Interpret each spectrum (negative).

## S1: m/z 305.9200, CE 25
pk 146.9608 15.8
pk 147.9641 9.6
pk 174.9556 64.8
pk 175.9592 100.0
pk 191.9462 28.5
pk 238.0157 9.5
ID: Likely inorganic or metal-containing ion. Elutes at 4.2 min.

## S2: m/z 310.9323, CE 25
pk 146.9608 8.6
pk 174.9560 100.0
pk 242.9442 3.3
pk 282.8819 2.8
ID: Likely inorganic or metal-containing ion. Elutes at 4.2 min.

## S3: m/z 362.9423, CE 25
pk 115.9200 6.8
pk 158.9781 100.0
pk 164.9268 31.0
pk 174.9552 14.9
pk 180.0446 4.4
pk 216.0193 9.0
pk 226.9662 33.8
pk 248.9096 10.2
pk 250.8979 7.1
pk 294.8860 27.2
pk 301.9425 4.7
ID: Likely inorganic or metal-containing ion. Elutes at 4.2 min.

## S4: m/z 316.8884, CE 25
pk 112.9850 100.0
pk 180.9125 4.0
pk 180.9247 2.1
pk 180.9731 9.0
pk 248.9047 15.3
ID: Likely inorganic or metal-containing ion. The spectrum may be mixed. Elutes at 4.2 min.

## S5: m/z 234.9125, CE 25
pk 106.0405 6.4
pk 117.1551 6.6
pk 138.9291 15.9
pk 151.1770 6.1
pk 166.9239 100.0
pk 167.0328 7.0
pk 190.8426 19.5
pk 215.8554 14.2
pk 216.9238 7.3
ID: Likely inorganic or metal-containing ion. Elutes at 4.2 min.

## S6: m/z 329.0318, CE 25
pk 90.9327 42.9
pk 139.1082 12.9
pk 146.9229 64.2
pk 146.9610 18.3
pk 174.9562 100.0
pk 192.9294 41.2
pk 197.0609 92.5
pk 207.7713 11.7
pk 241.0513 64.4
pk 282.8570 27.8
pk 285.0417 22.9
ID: C16H9O8-; most likely C16H10O8 as [M-H]-. No structure assigned. Some main peaks are unassigned, so the spectrum may be mixed. Elutes at 4.2 min.

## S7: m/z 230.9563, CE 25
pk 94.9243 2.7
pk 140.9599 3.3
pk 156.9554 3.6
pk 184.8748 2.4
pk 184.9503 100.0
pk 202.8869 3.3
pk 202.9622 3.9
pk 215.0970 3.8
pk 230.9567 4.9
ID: Likely inorganic or metal-containing ion. Elutes at 4.2 min.

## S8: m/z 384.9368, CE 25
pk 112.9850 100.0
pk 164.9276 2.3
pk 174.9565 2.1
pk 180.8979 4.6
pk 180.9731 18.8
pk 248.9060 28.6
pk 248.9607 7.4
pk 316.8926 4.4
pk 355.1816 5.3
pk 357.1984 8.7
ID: Likely inorganic or metal-containing ion. Elutes at 4.2 min.

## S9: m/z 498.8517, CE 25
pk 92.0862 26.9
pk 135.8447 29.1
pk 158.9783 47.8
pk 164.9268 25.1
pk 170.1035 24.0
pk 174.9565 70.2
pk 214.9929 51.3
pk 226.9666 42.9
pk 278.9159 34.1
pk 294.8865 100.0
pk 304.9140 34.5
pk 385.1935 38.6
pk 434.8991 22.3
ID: Likely inorganic or metal-containing ion. The spectrum may be mixed. Elutes at 4.3 min.

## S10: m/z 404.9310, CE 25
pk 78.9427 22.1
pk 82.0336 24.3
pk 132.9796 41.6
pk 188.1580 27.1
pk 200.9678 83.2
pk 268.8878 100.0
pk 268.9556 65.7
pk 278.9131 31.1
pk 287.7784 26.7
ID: Likely inorganic or metal-containing ion. Elutes at 4.3 min.

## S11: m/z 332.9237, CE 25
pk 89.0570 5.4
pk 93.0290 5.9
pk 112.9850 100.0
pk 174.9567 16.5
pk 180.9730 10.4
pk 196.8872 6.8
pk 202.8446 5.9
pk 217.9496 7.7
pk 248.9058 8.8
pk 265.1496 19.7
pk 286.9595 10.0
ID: Likely inorganic or metal-containing ion. Elutes at 4.3 min.

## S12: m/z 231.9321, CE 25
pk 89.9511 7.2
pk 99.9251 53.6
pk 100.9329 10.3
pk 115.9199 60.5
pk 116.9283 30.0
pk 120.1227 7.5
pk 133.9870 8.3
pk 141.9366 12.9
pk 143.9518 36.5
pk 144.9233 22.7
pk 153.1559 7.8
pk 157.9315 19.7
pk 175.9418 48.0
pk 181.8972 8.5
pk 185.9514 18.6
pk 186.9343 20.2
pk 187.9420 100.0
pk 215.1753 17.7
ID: Likely inorganic or metal-containing ion. Elutes at 4.3 min.

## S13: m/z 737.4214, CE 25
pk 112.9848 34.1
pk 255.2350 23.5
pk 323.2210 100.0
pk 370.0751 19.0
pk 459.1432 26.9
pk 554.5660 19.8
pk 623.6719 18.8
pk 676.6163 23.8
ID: Tentative formulas, best first: C46H61N2O2S2- (46% of fragment height). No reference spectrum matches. Elutes at 4.3 min.

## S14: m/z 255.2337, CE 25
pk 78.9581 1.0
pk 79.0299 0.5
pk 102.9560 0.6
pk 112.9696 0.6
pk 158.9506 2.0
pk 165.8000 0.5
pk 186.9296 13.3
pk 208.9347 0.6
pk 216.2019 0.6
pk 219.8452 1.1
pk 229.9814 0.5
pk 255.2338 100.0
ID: Likely inorganic or metal-containing ion. Elutes at 4.4 min.

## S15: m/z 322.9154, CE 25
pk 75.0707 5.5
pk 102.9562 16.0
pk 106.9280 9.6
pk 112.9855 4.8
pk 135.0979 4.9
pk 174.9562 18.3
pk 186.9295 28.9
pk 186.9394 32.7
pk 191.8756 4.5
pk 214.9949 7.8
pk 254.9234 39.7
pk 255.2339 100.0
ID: Likely inorganic or metal-containing ion. The spectrum may be mixed. Elutes at 4.4 min.

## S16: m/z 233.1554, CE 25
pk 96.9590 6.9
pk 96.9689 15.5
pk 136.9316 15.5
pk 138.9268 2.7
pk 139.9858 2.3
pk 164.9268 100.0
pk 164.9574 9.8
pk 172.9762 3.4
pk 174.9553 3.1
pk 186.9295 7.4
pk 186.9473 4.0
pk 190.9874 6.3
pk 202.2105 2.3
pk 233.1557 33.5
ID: Likely inorganic or metal-containing ion. The spectrum may be mixed. Elutes at 4.4 min.

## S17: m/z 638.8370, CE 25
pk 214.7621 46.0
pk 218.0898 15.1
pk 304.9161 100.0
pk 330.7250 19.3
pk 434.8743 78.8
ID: Likely inorganic or metal-containing ion. Elutes at 4.4 min.

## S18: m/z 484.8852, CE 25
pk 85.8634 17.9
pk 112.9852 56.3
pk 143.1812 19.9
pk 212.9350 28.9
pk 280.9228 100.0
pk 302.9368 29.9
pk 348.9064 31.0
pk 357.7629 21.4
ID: Likely inorganic or metal-containing ion. Elutes at 4.5 min.

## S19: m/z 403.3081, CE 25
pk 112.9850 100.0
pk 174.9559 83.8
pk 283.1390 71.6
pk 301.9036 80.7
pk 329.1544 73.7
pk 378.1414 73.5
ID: Best ion formula, uncertain: C22H43O6-. Elutes at 4.5 min.

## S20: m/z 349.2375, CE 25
pk 212.9333 2.9
pk 281.2497 100.0 <C18H33O2- loss of CHNaO2>
pk 302.9375 4.0
pk 349.2373 33.1 <C19H34NaO4- precursor>
ID: A weak lead: FA 18:1, C18H34O2, [M-H+HCOONa]-. Another ion of the same compound would help confirm this. Elutes at 4.5 min.

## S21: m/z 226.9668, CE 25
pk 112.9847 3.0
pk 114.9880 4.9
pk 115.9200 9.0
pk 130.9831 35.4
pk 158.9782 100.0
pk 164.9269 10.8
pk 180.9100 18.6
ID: Likely inorganic or metal-containing ion. Elutes at 4.5 min.

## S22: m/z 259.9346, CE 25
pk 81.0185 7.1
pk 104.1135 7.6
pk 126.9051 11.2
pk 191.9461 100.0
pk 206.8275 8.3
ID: Likely inorganic or metal-containing ion. Elutes at 4.5 min.

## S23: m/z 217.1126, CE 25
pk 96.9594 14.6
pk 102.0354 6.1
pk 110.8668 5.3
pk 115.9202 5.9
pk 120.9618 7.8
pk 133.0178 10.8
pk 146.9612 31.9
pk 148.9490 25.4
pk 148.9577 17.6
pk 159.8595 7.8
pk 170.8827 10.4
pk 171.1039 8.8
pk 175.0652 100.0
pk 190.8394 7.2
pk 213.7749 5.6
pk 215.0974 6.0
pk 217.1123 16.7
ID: Losses from the precursor: C3H6 to 175.0652. Formula: undetermined. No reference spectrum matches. Elutes at 4.5 min.

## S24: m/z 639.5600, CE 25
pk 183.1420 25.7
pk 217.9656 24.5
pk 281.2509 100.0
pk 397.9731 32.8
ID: Ion formula C39H75O6-; adduct and structure open. Elutes at 4.6 min.

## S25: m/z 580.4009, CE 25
pk 124.1375 9.2
pk 130.3313 11.1
pk 215.9203 15.8
pk 520.3792 100.0 <C27H55NO6P- loss of C2H4O2>
ID: Ion formula C29H59NO8P-; adduct and structure open. Class: Glycerophospholipids. Elutes at 4.6 min.

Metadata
Species: Homo sapiens
Mass spectrometer: ABI Sciex 6600 TripleTOF
Genotype: wild type
Strain: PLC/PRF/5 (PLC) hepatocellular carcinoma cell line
Material: Cultured cells
Sample: chromatography: HILIC; ACQUITY UPLC BEH Amide (100 x 2.1mm,1.7um)
Study: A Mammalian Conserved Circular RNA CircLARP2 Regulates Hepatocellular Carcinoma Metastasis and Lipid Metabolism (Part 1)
